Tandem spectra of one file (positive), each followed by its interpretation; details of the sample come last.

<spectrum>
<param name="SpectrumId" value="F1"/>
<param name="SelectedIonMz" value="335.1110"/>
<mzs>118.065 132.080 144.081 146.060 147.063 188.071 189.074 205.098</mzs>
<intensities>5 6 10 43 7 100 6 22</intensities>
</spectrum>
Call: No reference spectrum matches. No confident formula. Small ions: 144.081 C10H10N+. Observed at 0.9 min.

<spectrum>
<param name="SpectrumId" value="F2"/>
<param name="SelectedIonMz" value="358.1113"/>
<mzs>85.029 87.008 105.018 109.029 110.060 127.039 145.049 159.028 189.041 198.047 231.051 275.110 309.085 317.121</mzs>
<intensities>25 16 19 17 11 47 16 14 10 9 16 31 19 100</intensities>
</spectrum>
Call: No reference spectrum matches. No confident formula. Small ions: 145.049 C6H9O4+, 127.039 C6H7O3+, 110.060 C6H8NO+, 105.018 C3H5O4+, 87.008 C3H3O3+. Observed at 0.8 min.

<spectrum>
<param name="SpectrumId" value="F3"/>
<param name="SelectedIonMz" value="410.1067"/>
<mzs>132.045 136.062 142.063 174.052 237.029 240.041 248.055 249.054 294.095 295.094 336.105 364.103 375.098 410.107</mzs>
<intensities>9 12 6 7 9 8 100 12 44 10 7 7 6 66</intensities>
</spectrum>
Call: C16H21NNaO10+; most likely C16H21NO10 as [M+Na]+. No structure assigned. This ion alone may not settle the call. Observed at 1.1 min.
Fragment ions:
132.045: C8H6NO+
142.063: C8H9NNa+
174.052: C8H9NNaO2+
248.055: C12H10NO5+
294.095: C12H17NNaO6+
336.105: C14H19NNaO7+ (loss of C2H2O3)
410.107: C16H21NNaO10+ (precursor)

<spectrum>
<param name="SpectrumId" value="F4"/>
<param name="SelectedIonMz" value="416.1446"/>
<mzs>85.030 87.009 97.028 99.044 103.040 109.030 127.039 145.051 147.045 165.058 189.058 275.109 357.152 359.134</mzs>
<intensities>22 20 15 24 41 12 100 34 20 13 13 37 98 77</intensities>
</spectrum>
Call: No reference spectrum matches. No confident formula. Small ions: 145.051 C7H5N4+, 127.039 C6H7O3+, 99.044 C5H7O2+, 97.028 C5H5O2+. Observed at 1.8 min.

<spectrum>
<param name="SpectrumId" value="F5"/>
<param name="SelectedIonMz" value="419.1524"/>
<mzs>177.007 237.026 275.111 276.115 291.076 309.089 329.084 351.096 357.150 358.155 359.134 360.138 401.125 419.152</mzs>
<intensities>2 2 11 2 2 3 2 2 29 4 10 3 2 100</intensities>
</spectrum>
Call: The ion is C16H28NaO11+. This ion alone may not settle the call. Observed at 2.4 min.

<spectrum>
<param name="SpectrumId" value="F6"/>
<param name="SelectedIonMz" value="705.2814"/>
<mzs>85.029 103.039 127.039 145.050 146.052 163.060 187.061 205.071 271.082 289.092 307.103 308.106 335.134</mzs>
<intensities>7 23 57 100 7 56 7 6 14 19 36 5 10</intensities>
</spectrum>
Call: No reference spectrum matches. No confident formula. Small ions: 163.060 C6H11O5+, 145.050 C6H9O4+, 127.039 C6H7O3+, 103.039 C4H7O3+, 85.029 C4H5O2+. Often a marker: 163.060 (hexose oxonium); isomers are possible. Observed at 1.2 min.

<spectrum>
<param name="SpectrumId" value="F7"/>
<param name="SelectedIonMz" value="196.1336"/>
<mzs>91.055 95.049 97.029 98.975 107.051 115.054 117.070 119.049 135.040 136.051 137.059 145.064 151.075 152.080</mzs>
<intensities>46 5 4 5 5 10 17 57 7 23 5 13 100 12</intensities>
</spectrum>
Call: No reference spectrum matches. No confident formula. Losses from the precursor: C2H7N to 151.075. Small ions: 95.049 C6H7O+. Observed at 0.6 min.

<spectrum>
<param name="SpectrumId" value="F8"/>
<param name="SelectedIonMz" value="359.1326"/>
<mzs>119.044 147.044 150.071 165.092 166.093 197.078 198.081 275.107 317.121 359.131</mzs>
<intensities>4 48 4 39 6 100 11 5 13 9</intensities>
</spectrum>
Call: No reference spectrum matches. No confident formula. Losses from the precursor: C2H2O to 317.121, C6H10O5 to 197.078. Observed at 1.0 min.

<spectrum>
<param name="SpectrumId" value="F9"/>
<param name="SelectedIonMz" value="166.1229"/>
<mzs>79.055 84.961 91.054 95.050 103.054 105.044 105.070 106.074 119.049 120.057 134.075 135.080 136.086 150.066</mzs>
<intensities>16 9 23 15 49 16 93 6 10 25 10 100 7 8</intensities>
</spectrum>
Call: The ion is C10H16NO+. Observed at 1.3 min.
Fragment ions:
79.055: C6H7+ (loss of C4H9NO)
91.054: C7H7+ (loss of C3H9NO)
95.050: C6H7O+ (loss of C4H9N)
103.054: C8H7+ (loss of C2H9NO)
105.070: C8H9+ (loss of C2H7NO)
120.057: C8H8O+•

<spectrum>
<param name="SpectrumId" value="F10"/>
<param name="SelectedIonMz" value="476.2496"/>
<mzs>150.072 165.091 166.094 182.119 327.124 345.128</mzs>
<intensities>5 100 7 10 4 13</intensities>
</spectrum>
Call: Best ion formula, uncertain: C22H38NO10+. Observed at 1.0 min.
Fragment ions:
165.091: C10H13O2+
182.119: C10H16NO2+

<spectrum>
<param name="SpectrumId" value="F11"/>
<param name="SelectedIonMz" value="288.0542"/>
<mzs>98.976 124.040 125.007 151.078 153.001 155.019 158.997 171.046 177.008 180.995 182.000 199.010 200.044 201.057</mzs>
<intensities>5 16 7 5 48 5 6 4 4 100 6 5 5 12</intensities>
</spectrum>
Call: Best ion formula, uncertain: C11H14NO6S+. Observed at 0.5 min.
Fragment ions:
98.976: H3O4S+
124.040: C6H6NO2+
125.007: C2H5O6+
153.001: C7H5O2S+
180.995: C8H5O3S+

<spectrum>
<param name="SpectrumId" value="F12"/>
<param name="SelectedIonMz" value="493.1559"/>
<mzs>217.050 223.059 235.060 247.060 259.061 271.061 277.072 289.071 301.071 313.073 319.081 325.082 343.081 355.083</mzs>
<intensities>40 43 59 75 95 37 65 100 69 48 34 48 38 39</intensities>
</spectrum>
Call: C20H29O14+; most likely C20H28O14 as [M+H]+. No structure assigned. Observed at 2.1 min.

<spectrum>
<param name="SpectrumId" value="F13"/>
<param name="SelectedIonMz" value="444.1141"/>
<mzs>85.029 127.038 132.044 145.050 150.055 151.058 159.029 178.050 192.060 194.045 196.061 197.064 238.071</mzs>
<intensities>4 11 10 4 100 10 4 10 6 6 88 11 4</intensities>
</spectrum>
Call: [M+H]+ of C18H21NO12; a weak lead is O=C(O)CC(=O)OCC1OC(Oc2cc3c(cc2O)NC(C(=O)O)C3)C(O)C(O)C1O or something close to it. Observed at 0.4 min.
Fragment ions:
85.029: C4H5O2+
127.038: C6H7O3+
132.044: C8H6NO+
145.050: C6H9O4+
150.055: C8H8NO2+
159.029: C6H7O5+
178.050: C9H8NO3+
194.045: C9H8NO4+
196.061: C9H10NO4+
238.071: C11H12NO5+
Possible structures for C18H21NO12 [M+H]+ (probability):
O=C(O)CC(=O)OCC1OC(Oc2cc3c(cc2O)NC(C(=O)O)C3)C(O)C(O)C1O, p=0.69
something else, p=0.31

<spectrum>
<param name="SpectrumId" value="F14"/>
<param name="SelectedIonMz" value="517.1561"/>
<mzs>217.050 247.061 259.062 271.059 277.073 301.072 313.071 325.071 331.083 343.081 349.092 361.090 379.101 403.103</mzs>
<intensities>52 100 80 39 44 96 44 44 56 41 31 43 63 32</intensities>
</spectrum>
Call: C22H29O14+; most likely C22H28O14 as [M+H]+. No structure assigned. Observed at 0.9 min.

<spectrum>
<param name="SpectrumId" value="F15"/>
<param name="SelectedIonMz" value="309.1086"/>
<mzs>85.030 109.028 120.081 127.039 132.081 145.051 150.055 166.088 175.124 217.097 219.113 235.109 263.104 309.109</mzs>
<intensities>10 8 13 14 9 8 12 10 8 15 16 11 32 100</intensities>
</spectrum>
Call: C14H17N2O6+; most likely C14H16N2O6 as [M+H]+. No structure assigned. Observed at 0.6 min.
Fragment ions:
109.028: C6H5O2+
120.081: C8H10N+
127.039: C6H7O3+
132.081: C9H10N+
150.055: C8H8NO2+
217.097: C12H13N2O2+ (loss of C2H4O4)
219.113: C12H15N2O2+ (loss of C2H2O4)
309.109: C14H17N2O6+ (precursor)
Possible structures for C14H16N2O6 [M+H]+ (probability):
Indicaxanthin, O=C([O-])C1=CC(=CC=[N+]2CCCC2C(=O)O)CC(C(=O)O)N1, p=0.48
something else, p=0.52

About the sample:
Source given for the study: food metagenome
MS platform: maXis
Extract: ethanol-water
Method: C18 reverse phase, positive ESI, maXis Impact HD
Material: food
Data set: GFOP - Food - Plate1-26;28
